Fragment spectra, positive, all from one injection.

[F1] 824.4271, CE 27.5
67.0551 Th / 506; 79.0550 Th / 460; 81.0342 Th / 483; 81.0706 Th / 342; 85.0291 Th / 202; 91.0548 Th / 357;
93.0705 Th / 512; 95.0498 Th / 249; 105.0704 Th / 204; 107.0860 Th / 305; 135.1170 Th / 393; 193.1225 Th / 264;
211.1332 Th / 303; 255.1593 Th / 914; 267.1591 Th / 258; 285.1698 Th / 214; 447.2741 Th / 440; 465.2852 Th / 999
C38H66NO18+; most likely C38H62O18 as [M+NH4]+. No structure assigned.
Peaks:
- 67.0551 C5H7+
- 79.0550 C6H7+
- 81.0342 C5H5O+
- 81.0706 C6H9+
- 85.0291 C4H5O2+
- 91.0548 C7H7+
- 93.0705 C7H9+
- 95.0498 C6H7O+
- 105.0704 C8H9+
- 107.0860 C8H11+
- 135.1170 C10H15+
- 193.1225 C12H17O2+
- 211.1332 C12H19O3+
- 255.1593 C14H23O4+
- 267.1591 C15H23O4+
- 285.1698 C15H25O5+
- 447.2741 C26H39O6+
- 465.2852 C26H41O7+

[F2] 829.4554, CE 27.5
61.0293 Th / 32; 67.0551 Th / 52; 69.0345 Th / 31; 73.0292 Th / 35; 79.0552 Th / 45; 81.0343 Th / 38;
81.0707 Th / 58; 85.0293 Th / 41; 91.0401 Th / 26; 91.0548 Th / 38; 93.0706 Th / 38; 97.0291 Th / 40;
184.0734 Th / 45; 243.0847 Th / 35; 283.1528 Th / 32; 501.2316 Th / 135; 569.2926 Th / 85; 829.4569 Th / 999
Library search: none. No formula scored well. Fragments with one fitting formula: 91.0548 C7H7+.

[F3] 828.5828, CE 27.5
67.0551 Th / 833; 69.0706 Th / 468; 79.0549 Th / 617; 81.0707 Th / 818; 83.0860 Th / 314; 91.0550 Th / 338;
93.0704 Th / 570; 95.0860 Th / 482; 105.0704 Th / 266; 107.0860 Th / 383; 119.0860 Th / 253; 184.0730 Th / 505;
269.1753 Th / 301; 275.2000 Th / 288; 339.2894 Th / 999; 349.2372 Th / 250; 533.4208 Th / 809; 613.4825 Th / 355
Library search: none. No formula scored well. Fragments with one fitting formula: 119.0860 C9H11+, 107.0860 C8H11+, 105.0704 C8H9+, 95.0860 C7H11+, 93.0704 C7H9+, 83.0860 C6H11+.

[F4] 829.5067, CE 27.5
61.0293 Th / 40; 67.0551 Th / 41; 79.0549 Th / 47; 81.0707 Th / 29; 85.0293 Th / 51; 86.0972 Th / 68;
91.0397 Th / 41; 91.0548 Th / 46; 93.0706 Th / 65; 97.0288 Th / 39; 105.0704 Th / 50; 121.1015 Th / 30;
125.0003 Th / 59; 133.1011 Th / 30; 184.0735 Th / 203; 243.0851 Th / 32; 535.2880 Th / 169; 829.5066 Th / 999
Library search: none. No formula scored well. Fragments with one fitting formula: 133.1011 C10H13+, 121.1015 C9H13+, 105.0704 C8H9+, 97.0288 C5H5O2+, 91.0548 C7H7+.

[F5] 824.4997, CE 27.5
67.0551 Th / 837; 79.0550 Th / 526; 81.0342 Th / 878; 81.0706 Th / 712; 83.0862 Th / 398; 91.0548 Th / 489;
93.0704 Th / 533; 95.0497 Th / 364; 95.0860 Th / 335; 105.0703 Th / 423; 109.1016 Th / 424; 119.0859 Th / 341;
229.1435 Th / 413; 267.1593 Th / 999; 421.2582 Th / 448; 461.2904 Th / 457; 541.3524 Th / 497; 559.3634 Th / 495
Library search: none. No formula scored well. Fragments with one fitting formula: 119.0859 C9H11+, 109.1016 C8H13+, 105.0703 C8H9+, 95.0860 C7H11+, 95.0497 C6H7O+, 93.0704 C7H9+, 91.0548 C7H7+.

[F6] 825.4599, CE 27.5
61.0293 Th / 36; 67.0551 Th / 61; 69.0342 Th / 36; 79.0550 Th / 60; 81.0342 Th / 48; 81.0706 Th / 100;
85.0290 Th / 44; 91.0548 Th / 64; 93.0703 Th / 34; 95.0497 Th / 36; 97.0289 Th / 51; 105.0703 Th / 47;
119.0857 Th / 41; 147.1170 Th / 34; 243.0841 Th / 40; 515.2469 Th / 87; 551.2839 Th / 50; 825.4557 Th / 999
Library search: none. No formula scored well. Fragments with one fitting formula: 147.1170 C11H15+, 119.0857 C9H11+, 105.0703 C8H9+, 97.0289 C5H5O2+, 95.0497 C6H7O+, 93.0703 C7H9+, 91.0548 C7H7+, 85.0290 C4H5O2+.

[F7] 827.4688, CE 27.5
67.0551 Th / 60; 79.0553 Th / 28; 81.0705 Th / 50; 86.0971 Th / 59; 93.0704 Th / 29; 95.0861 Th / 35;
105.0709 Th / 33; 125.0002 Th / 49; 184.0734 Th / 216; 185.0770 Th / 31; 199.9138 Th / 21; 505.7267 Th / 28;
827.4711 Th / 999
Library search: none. No formula scored well. Fragments with one fitting formula: 95.0861 C7H11+, 93.0704 C7H9+.

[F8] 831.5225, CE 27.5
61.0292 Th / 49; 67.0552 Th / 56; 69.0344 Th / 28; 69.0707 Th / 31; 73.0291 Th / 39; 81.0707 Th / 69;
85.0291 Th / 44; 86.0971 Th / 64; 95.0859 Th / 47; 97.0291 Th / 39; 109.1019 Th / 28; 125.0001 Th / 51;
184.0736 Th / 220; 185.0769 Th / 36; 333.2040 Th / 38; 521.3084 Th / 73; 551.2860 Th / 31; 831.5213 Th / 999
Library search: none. No formula scored well. Fragments with one fitting formula: 95.0859 C7H11+.

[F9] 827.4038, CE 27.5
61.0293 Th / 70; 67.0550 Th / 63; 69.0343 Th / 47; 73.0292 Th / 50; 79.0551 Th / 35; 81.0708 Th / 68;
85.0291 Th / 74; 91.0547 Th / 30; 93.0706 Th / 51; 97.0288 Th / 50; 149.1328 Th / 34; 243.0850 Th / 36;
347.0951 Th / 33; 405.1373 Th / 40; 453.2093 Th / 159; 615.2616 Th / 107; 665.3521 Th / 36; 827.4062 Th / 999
Best ion formula, uncertain: C39H64NaO17+.
Peaks:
- 61.0293 C2H5O2+
- 67.0550 C5H7+
- 69.0343 C4H5O+
- 73.0292 C3H5O2+
- 79.0551 C6H7+
- 81.0708 C6H9+
- 85.0291 C4H5O2+
- 91.0547 C7H7+
- 93.0706 C7H9+
- 97.0288 C5H5O2+
- 149.1328 C11H17+
- 243.0850 C9H16NaO6+
- 347.0951 C12H20NaO10+
- 405.1373 C15H26NaO11+
- 453.2093 C21H34NaO9+
- 615.2616 C27H44NaO14+
- 665.3521 C33H54NaO12+
- 827.4062 C39H64NaO17+ (precursor)

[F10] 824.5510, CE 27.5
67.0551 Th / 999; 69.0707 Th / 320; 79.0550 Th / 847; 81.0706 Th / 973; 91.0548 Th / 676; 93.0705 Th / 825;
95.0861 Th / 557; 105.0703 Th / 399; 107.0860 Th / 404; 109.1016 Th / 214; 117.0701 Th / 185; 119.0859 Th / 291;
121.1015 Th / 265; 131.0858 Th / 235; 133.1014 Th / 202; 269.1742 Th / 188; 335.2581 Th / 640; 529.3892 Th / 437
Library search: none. No formula scored well. Fragments with one fitting formula: 133.1014 C10H13+, 131.0858 C10H11+, 121.1015 C9H13+, 119.0859 C9H11+, 117.0701 C9H9+, 109.1016 C8H13+, 107.0860 C8H11+, 105.0703 C8H9+, 95.0861 C7H11+, 93.0705 C7H9+, 91.0548 C7H7+.

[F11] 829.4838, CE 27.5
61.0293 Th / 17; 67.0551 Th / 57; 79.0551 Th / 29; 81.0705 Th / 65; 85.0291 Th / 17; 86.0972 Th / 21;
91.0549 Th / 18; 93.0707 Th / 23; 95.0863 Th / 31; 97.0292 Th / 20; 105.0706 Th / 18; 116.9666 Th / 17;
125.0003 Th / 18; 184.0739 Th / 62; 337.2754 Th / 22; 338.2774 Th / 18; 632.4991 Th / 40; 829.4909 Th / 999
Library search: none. No formula scored well. Fragments with one fitting formula: 91.0549 C7H7+, 81.0705 C6H9+.

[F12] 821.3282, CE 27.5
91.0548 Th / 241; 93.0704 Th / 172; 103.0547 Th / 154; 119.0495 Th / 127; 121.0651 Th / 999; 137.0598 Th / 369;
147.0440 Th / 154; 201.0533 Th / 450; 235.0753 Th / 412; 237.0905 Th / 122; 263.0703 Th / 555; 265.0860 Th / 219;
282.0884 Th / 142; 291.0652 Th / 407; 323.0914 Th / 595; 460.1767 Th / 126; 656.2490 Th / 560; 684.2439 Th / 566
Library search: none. No formula scored well. Fragments with one fitting formula: 121.0651 C8H9O+, 103.0547 C8H7+, 93.0704 C7H9+, 91.0548 C7H7+.

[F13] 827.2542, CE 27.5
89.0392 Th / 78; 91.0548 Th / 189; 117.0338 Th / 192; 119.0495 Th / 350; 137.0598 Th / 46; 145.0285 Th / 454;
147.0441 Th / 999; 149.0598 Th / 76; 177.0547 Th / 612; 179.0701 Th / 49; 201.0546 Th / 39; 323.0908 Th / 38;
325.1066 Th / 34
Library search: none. No formula scored well. Fragments with one fitting formula: 91.0548 C7H7+, 89.0392 C7H5+.

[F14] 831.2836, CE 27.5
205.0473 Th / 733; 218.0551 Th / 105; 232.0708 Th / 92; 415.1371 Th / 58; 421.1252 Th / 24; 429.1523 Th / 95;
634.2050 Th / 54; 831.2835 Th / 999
C42H48NaO16+; most likely C42H48O16 as [M+Na]+. No structure assigned.
Peaks:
- 205.0473 C9H10NaO4+
- 218.0551 C10H11NaO4+•
- 232.0708 C11H13NaO4+•
- 415.1371 C20H24NaO8+
- 429.1523 C21H26NaO8+
- 831.2835 C42H48NaO16+ (precursor)
Chance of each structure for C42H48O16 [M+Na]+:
- COc1cc(C(O)C(CO)Oc2c(OC)cc(C(O)C(CO)Oc3c(OC)cc(C4Oc5c(OC)cc(C=CC=O)cc5C4CO)cc3OC)cc2OC)ccc1O, p=28%
- COc1cc(C(O)C(CO)Oc2c(OC)cc(C3Oc4c(OC)cc(C=CC=O)cc4C3CO)cc2OC)ccc1OC(CO)C(O)c1cc(OC)c(O)c(OC)c1 (in silico), p=8%
- something else, p=64%

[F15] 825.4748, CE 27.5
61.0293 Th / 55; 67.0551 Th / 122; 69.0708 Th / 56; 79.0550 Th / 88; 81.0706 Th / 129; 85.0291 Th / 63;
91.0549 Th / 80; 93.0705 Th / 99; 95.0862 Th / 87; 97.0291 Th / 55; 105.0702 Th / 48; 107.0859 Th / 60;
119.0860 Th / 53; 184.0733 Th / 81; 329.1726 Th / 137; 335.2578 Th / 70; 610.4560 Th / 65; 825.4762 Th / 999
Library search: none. No formula scored well. Fragments with one fitting formula: 119.0860 C9H11+, 107.0859 C8H11+, 105.0702 C8H9+, 97.0291 C5H5O2+, 93.0705 C7H9+.

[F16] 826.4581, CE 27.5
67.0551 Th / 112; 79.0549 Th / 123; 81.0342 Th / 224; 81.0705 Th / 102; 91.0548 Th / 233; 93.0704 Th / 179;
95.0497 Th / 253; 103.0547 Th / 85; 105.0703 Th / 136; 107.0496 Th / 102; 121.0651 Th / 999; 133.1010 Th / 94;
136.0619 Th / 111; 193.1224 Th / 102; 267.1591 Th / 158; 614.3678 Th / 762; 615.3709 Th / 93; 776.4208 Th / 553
Best ion formula, uncertain: C42H68NO15+.
Peaks:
- 67.0551 C5H7+
- 79.0549 C6H7+
- 81.0342 C5H5O+
- 81.0705 C6H9+
- 91.0548 C7H7+
- 93.0704 C7H9+
- 95.0497 C6H7O+
- 103.0547 C8H7+
- 105.0703 C8H9+
- 107.0496 C7H7O+
- 121.0651 C8H9O+
- 133.1010 C10H13+
- 193.1224 C12H17O2+
- 267.1591 C15H23O4+
- 776.4208 C41H62NO13+ (loss of CH6O2)

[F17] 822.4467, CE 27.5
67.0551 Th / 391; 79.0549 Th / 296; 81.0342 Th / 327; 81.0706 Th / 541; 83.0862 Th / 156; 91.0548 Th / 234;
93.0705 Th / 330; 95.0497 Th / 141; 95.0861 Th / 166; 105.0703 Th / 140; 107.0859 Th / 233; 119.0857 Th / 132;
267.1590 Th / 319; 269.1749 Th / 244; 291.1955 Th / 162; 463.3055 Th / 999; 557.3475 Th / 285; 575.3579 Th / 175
C39H68NO17+; most likely C39H64O17 as [M+NH4]+. No structure assigned.
Peaks:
- 67.0551 C5H7+
- 79.0549 C6H7+
- 81.0342 C5H5O+
- 81.0706 C6H9+
- 83.0862 C6H11+
- 91.0548 C7H7+
- 93.0705 C7H9+
- 95.0497 C6H7O+
- 95.0861 C7H11+
- 105.0703 C8H9+
- 107.0859 C8H11+
- 119.0857 C9H11+
- 267.1590 C15H23O4+
- 269.1749 C15H25O4+
- 291.1955 C18H27O3+
- 463.3055 C27H43O6+

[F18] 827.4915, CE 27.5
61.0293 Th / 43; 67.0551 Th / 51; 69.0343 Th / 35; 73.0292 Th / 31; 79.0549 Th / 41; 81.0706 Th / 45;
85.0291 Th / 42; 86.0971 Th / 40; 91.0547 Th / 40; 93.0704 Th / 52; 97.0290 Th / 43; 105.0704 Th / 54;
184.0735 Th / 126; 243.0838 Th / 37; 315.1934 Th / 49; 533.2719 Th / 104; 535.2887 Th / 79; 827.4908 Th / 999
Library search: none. No formula scored well. Fragments with one fitting formula: 105.0704 C8H9+, 97.0290 C5H5O2+, 93.0704 C7H9+, 91.0547 C7H7+.

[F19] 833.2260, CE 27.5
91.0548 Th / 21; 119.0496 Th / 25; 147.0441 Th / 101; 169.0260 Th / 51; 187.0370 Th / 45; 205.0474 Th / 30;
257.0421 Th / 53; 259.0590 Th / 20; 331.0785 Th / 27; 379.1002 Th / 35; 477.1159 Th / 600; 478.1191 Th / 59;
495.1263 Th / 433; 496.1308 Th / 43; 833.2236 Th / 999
Tentatively Lapathoside C, COc1cc(C=CC(=O)OCC2OC(OC3(CO)OC(COC(=O)C=Cc4ccc(O)cc4)C(O)C3OC(=O)C=Cc3ccc(O)cc3)C(O)C(O)C2O)ccc1O or a related isomer (C40H42O18, [M+Na]+).
Peaks:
- 119.0496 C8H7O+
- 147.0441 C9H7O2+
- 169.0260 C9H6NaO2+
- 187.0370 C9H8NaO3+
- 205.0474 C9H10NaO4+
- 257.0421 C12H10NaO5+
- 331.0785 C15H16NaO7+
- 379.1002 C16H20NaO9+
- 477.1159 C24H22NaO9+
- 495.1263 C24H24NaO10+
- 833.2236 C40H42NaO18+ (precursor)
Chance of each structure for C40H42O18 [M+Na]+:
- Lapathoside C, COc1cc(C=CC(=O)OCC2OC(OC3(CO)OC(COC(=O)C=Cc4ccc(O)cc4)C(O)C3OC(=O)C=Cc3ccc(O)cc3)C(O)C(O)C2O)ccc1O, p=16%
- COc1cc(C=CC(=O)OCC2OC(COC(=O)C=Cc3ccc(O)cc3)(OC3OC(CO)C(O)C(O)C3O)C(OC(=O)C=Cc3ccc(O)cc3)C2O)ccc1O, p=11%
- O=C(C=Cc1ccc(O)c(O)c1)OCCC1OC(OC2(CO)OC(COC(=O)C=Cc3ccc(O)cc3)C(O)C2OC(=O)C=Cc2ccc(O)cc2)C(O)C(O)C1O, p=5%
- COc1cc(C=CC(=O)OCC2OC(COC(=O)C=Cc3ccc(O)cc3)(OC3OC(CO)C(O)C(O)C3O)C(O)C2OC(=O)C=Cc2ccc(O)cc2)ccc1O, p=4%
- something else, p=64%

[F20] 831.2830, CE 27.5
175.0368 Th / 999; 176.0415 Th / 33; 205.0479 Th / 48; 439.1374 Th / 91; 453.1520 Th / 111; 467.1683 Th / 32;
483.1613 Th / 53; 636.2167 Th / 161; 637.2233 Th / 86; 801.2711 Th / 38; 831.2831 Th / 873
C42H48NaO16+; most likely C42H48O16 as [M+Na]+. No structure assigned.
Peaks:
- 175.0368 C8H8NaO3+
- 205.0479 C9H10NaO4+
- 439.1374 C22H24NaO8+
- 453.1520 C23H26NaO8+
- 636.2167 C32H37NaO12+•
- 831.2831 C42H48NaO16+ (precursor)
Chance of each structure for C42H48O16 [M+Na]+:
- COc1cc(C(=O)C(CO)Oc2c(OC)cc(C3OCC4C(c5cc(OC)c(OC(CO)C(O)c6ccc(O)c(OC)c6)c(OC)c5)OCC34)cc2OC)ccc1O (in silico), p=7%
- COc1cc(C(=O)C(CO)Oc2ccc(C(O)C(CO)Oc3c(OC)cc(C4OCC5C(c6cc(OC)c(O)c(OC)c6)OCC45)cc3OC)cc2OC)ccc1O (in silico), p=3%
- COc1cc(C(=O)C(CO)Oc2c(OC)cc(C3OCC4C(c5cc(OC)c(OC(CO)C(O)c6cccc(O)c6OC)c(OC)c5)OCC34)cc2OC)ccc1O (in silico), p=3%
- something else, p=87%

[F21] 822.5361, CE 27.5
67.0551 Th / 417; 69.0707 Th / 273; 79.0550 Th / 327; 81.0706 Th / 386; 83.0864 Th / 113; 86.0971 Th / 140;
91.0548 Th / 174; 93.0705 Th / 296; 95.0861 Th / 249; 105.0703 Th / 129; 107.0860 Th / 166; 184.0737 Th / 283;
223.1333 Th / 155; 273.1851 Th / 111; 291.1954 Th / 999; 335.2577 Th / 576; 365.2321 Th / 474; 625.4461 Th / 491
C45H76NO12+; most likely C45H72O12 as [M+NH4]+. No structure assigned.
Peaks:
- 67.0551 C5H7+
- 69.0707 C5H9+
- 79.0550 C6H7+
- 81.0706 C6H9+
- 83.0864 C6H11+
- 91.0548 C7H7+
- 93.0705 C7H9+
- 95.0861 C7H11+
- 105.0703 C8H9+
- 107.0860 C8H11+
- 184.0737 C9H12O4+•
- 223.1333 C13H19O3+
- 273.1851 C18H25O2+
- 291.1954 C18H27O3+
- 335.2577 C21H35O3+
- 365.2321 C21H33O5+
- 625.4461 C39H61O6+

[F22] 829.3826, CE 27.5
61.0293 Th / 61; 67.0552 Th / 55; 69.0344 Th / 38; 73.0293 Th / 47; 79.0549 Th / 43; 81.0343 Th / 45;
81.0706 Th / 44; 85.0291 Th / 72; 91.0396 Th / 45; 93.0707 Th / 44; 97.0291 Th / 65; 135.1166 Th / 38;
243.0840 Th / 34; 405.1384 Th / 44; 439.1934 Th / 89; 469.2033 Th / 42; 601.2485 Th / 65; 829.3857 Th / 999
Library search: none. No formula scored well. Fragments with one fitting formula: 135.1166 C10H15+, 97.0291 C5H5O2+, 91.0396 C3H7O3+.

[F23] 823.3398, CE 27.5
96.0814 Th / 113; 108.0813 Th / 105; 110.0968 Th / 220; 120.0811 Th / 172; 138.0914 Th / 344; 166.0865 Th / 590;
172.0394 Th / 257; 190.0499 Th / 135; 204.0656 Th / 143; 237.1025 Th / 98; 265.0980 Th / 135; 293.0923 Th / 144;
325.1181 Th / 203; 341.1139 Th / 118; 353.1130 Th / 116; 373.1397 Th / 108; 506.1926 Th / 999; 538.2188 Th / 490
C41H51N4O14+; most likely C41H50N4O14 as [M+H]+. No structure assigned. Likely class: Tetrapyrroles and derivatives.
Peaks:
- 96.0814 C6H10N+
- 108.0813 C7H10N+
- 110.0968 C7H12N+
- 120.0811 C8H10N+
- 138.0914 C8H12NO+
- 166.0865 C9H12NO2+
- 172.0394 C10H6NO2+
- 190.0499 C10H8NO3+
- 204.0656 C11H10NO3+
- 237.1025 C15H13N2O+
- 265.0980 C16H13N2O2+
- 293.0923 C17H13N2O3+
- 325.1181 C18H17N2O4+
- 341.1139 C18H17N2O5+
- 353.1130 C19H17N2O5+
- 373.1397 C19H21N2O6+
- 506.1926 C27H28N3O7+
- 538.2188 C28H32N3O8+

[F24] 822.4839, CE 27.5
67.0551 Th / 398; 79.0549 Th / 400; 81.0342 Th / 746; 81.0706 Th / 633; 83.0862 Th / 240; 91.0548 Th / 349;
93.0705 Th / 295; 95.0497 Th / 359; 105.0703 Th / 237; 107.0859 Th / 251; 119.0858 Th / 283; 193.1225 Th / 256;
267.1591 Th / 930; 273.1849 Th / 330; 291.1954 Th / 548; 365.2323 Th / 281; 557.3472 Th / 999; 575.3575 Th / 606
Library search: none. No formula scored well. Fragments with one fitting formula: 119.0858 C9H11+, 107.0859 C8H11+, 105.0703 C8H9+, 95.0497 C6H7O+, 93.0705 C7H9+, 91.0548 C7H7+.

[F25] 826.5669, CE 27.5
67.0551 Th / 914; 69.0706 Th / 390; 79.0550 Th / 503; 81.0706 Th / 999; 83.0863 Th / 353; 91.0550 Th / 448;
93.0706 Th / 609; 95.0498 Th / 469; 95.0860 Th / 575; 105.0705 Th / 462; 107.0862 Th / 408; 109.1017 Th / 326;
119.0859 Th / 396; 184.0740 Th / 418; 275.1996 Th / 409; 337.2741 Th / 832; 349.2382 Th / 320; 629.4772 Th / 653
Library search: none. No formula scored well. Fragments with one fitting formula: 119.0859 C9H11+, 109.1017 C8H13+, 107.0862 C8H11+, 105.0705 C8H9+, 95.0860 C7H11+.

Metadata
Organism listed for the study: Persicaria chinensis
Acquired on: Q Exactive
Project: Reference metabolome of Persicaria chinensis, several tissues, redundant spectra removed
